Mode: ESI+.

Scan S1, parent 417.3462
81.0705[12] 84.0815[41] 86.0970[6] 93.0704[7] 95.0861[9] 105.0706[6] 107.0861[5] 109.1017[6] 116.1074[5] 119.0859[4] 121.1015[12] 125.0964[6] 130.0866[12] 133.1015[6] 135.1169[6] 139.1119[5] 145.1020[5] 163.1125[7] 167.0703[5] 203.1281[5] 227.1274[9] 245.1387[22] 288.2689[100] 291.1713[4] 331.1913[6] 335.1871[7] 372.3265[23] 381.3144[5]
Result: Mass differences fit CH3NO to 372.3265. Low-mass fragments fit 163.1125 C11H15O+, 145.1020 C11H13+, 139.1119 C9H15O+, 135.1169 C10H15+, 133.1015 C10H13+, 130.0866 C6H12NO2+, 125.0964 C8H13O+, 121.1015 C9H13+, 109.1017 C8H13+, 107.0861 C8H11+, 105.0706 C8H9+, 95.0861 C7H11+, 93.0704 C7H9+, 86.0970 C5H12N+, 84.0815 C5H10N+, 81.0705 C6H9+. Candidate ion formulas, none certain: C26H45N2O2+, score 0.19. RT = 7.2 min

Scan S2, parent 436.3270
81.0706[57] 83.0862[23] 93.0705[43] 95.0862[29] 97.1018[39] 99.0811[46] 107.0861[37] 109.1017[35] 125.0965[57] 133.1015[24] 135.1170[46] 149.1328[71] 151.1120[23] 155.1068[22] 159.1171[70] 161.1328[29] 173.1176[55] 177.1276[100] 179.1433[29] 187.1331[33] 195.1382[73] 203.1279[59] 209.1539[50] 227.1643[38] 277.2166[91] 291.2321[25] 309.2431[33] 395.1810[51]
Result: C22H46NO7+; most likely C22H42O7 as [M+NH4]+. No structure assigned. RT = 7.3 min.
Peak formulas, by exact mass: m/z 81.0706 C6H9+; m/z 83.0862 C6H11+; m/z 93.0705 C7H9+; m/z 95.0862 C7H11+; m/z 97.1018 C7H13+; m/z 99.0811 C6H11O+; m/z 107.0861 C8H11+; m/z 109.1017 C8H13+; m/z 125.0965 C8H13O+; m/z 133.1015 C10H13+; m/z 135.1170 C10H15+; m/z 149.1328 C11H17+; m/z 151.1120 C10H15O+; m/z 155.1068 C9H15O2+; m/z 159.1171 C12H15+; m/z 161.1328 C12H17+; m/z 173.1176 C9H17O3+; m/z 177.1276 C12H17O+; m/z 179.1433 C12H19O+; m/z 187.1331 C10H19O3+; m/z 195.1382 C12H19O2+; m/z 203.1279 C10H19O4+; m/z 209.1539 C13H21O2+; m/z 227.1643 C13H23O3+; m/z 291.2321 C19H31O2+; m/z 309.2431 C19H33O3+

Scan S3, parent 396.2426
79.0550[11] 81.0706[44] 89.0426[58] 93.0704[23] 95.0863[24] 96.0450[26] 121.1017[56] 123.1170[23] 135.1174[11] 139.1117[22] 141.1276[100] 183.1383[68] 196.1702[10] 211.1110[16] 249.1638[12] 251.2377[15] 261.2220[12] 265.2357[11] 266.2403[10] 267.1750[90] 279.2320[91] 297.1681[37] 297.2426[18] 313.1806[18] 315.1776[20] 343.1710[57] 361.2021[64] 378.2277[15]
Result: Low-mass fragments fit 141.1276 C9H17O+, 135.1174 C10H15+, 123.1170 C9H15+, 121.1017 C9H13+, 96.0450 C5H6NO+, 95.0863 C7H11+, 93.0704 C7H9+, 81.0706 C6H9+, 79.0550 C6H7+. RT = 7.2 min

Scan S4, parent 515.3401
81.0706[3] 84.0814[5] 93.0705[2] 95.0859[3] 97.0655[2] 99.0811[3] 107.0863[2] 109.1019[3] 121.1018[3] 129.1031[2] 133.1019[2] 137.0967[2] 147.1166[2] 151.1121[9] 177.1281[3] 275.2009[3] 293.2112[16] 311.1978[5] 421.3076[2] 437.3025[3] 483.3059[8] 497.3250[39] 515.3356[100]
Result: Low-mass fragments fit 151.1121 C10H15O+, 133.1019 C10H13+, 121.1018 C9H13+, 109.1019 C8H13+, 107.0863 C8H11+, 99.0811 C6H11O+, 95.0859 C7H11+, 93.0705 C7H9+, 84.0814 C5H10N+, 81.0706 C6H9+. RT = 7.2 min

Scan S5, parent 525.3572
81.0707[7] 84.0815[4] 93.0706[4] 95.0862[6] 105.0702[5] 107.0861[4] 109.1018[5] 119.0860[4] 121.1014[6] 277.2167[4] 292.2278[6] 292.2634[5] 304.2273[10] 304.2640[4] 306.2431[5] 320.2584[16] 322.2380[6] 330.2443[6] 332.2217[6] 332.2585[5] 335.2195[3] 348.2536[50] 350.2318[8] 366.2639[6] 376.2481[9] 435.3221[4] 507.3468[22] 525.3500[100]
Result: Mass differences fit H2O to 507.3468. Low-mass fragments fit 121.1014 C9H13+, 119.0860 C9H11+, 109.1018 C8H13+, 107.0861 C8H11+, 105.0702 C8H9+, 95.0862 C7H11+, 93.0706 C7H9+, 84.0815 C5H10N+, 81.0707 C6H9+. RT = 7.2 min

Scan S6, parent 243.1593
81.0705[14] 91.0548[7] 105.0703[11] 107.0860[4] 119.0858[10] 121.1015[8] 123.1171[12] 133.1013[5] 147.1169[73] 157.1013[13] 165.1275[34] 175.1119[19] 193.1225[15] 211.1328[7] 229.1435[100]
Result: A weak lead: FA 12:2;O2 methyl ester, C13H22O4, [M+H]+. RT = 7.4 min.
Peak formulas, by exact mass: m/z 81.0705 C6H9+; m/z 91.0548 C7H7+; m/z 105.0703 C8H9+; m/z 107.0860 C8H11+; m/z 119.0858 C9H11+; m/z 121.1015 C9H13+; m/z 123.1171 C9H15+; m/z 133.1013 C10H13+; m/z 147.1169 C11H15+ (loss of C2H8O4); m/z 157.1013 C12H13+ (loss of CH10O4); m/z 165.1275 C11H17O+ (loss of C2H6O3); m/z 175.1119 C12H15O+ (loss of CH8O3); m/z 193.1225 C12H17O2+ (loss of CH6O2); m/z 211.1328 C12H19O3+ (loss of CH4O); m/z 229.1435 C12H21O4+ (loss of CH2)

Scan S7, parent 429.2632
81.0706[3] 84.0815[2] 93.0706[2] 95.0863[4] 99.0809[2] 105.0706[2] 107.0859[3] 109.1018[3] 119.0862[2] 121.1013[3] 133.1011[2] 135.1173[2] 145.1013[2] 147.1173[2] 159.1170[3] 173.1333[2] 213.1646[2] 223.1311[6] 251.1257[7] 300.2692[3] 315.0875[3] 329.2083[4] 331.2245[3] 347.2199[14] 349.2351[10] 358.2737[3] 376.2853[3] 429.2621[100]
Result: Low-mass fragments fit 173.1333 C13H17+, 159.1170 C12H15+, 147.1173 C11H15+, 145.1013 C11H13+, 135.1173 C10H15+, 133.1011 C10H13+, 121.1013 C9H13+, 119.0862 C9H11+, 109.1018 C8H13+, 107.0859 C8H11+, 105.0706 C8H9+, 99.0809 C6H11O+, 95.0863 C7H11+, 93.0706 C7H9+, 84.0815 C5H10N+, 81.0706 C6H9+. RT = 7.3 min

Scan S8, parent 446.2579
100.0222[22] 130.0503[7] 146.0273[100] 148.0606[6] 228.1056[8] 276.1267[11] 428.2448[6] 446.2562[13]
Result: Candidate ion formulas, none certain: C22H40NO6S+, score 0.66. The first would be C22H39NO6S as [M+H]+. If C22H40NO6S+: peaks explained: 276.1267 C12H22NO4S+, 228.1056 C11H18NO2S+, 148.0606 C5H10NO4+, 146.0273 C5H8NO2S+, 130.0503 C5H8NO3+, 100.0222 C4H6NS+. RT = 7.3 min

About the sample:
Organism: Mus musculus
Instrument: Q Exactive
Study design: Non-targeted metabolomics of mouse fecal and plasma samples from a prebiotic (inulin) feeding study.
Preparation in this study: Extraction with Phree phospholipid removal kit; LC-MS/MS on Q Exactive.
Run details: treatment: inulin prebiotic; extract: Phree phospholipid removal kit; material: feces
Project: Plasma and Fecal Samples
Repository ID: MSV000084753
